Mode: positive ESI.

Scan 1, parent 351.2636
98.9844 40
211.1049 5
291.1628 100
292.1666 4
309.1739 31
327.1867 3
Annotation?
Tentative composition C18H40O4P+. A better scan would help confirm this. Some main peaks are unassigned, so the spectrum may be mixed. RT 80 s.

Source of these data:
Sample origin: Homo sapiens
Run details: material: cells; genotype: empty vector; time: 24 h; dose: 200 uM; treatment: oleic acid; medium: delipidated serum DMEM; strain: Huh7 Lok cell line; method: QTOF positive mode
Project: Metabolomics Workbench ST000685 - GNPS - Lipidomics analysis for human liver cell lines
